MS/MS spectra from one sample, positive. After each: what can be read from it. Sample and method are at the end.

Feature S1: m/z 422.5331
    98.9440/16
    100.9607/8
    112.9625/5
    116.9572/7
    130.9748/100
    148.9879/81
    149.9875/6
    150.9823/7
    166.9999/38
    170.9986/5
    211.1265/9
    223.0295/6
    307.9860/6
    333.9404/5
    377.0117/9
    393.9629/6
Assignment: Likely inorganic or metal-containing ion. tR 302 s.

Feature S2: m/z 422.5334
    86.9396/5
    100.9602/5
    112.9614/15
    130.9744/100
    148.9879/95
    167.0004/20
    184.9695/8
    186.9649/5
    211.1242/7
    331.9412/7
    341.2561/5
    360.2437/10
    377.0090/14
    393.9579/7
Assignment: Likely inorganic or metal-containing ion. tR 304 s.

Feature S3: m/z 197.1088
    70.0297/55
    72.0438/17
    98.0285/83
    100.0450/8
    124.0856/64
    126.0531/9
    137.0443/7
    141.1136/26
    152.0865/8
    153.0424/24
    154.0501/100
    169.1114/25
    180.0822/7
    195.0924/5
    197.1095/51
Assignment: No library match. Formula: undetermined. tR 305 s.

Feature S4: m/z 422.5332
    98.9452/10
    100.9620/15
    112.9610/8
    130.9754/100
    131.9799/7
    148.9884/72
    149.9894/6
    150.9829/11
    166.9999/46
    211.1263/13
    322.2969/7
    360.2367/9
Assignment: Likely inorganic or metal-containing ion. tR 306 s.

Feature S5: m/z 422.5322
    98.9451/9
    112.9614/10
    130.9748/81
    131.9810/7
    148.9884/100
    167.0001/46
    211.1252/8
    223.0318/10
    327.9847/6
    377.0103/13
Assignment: Likely inorganic or metal-containing ion. tR 308 s.

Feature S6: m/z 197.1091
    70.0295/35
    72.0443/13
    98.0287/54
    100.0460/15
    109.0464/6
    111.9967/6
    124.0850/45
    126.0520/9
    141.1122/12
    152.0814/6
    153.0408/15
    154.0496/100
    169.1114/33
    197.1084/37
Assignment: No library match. Formula: undetermined. tR 310 s.

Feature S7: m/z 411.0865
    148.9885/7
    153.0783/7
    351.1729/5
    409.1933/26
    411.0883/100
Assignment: Likely inorganic or metal-containing ion. This scan alone may not settle the call. tR 317 s.

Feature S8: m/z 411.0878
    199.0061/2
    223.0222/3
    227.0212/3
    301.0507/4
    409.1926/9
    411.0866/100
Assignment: Likely inorganic or metal-containing ion. This scan alone may not settle the call. tR 318 s.

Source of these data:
Mass spectrometer: impact HD
Run type: pooled QC
Data set: Human Skin Microbiome Isolates
